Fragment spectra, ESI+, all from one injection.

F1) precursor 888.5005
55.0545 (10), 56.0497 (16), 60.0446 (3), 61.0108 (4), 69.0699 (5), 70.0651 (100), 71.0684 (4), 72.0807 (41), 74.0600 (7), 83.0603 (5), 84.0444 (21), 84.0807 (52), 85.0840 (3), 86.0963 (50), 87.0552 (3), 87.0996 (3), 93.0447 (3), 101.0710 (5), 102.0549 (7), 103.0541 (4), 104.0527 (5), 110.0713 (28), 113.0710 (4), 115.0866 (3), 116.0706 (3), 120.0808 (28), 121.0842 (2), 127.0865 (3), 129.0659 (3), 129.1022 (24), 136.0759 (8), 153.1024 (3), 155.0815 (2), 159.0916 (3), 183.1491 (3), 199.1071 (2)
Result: Fragments with one fitting formula: 136.0759 C8H10NO+, 110.0713 C5H8N3+, 102.0549 C4H8NO2+, 86.0963 C5H12N+, 84.0807 C5H10N+, 84.0444 C4H6NO+, 74.0600 C3H8NO+, 72.0807 C4H10N+, 70.0651 C4H8N+, 69.0699 C5H9+, 56.0497 C3H6N+, 55.0545 C4H7+. No confident formula. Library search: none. Eluted at 5.1 min.

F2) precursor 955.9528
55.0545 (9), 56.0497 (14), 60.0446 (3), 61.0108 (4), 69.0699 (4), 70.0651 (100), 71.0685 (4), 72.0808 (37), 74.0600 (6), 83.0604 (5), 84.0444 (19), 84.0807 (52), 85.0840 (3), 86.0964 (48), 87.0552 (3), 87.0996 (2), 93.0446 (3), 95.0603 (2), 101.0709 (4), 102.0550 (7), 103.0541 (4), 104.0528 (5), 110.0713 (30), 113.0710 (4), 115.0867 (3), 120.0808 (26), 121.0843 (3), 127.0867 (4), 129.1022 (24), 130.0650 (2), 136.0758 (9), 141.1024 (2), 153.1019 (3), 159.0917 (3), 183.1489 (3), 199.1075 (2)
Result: Fragments with one fitting formula: 136.0758 C8H10NO+, 110.0713 C5H8N3+, 102.0550 C4H8NO2+, 86.0964 C5H12N+, 84.0807 C5H10N+, 84.0444 C4H6NO+, 83.0604 C4H7N2+, 74.0600 C3H8NO+, 72.0808 C4H10N+, 70.0651 C4H8N+, 56.0497 C3H6N+, 55.0545 C4H7+. No confident formula. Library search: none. Eluted at 5.1 min.

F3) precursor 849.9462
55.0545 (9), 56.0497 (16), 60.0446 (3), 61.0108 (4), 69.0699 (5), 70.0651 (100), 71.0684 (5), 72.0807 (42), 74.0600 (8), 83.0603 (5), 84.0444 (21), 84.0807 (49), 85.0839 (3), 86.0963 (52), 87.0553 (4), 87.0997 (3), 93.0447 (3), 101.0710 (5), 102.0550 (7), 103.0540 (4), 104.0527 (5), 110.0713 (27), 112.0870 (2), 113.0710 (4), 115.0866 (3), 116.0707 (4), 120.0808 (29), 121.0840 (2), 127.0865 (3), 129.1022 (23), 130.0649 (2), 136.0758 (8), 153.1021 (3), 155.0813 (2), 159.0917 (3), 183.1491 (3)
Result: Fragments with one fitting formula: 136.0758 C8H10NO+, 110.0713 C5H8N3+, 102.0550 C4H8NO2+, 86.0963 C5H12N+, 84.0807 C5H10N+, 84.0444 C4H6NO+, 74.0600 C3H8NO+, 72.0807 C4H10N+, 70.0651 C4H8N+, 56.0497 C3H6N+, 55.0545 C4H7+. No confident formula. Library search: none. Eluted at 5.1 min.

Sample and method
Source: Mus musculus
MS platform: Q Exactive
Preparation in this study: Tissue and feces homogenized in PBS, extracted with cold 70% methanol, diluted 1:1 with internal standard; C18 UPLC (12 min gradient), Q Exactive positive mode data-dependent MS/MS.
Sample metadata: material: liver; extract: 70% methanol
Project: BAAT knockout mouse metabolome
Keywords: Mouse, bile acid, BAAT
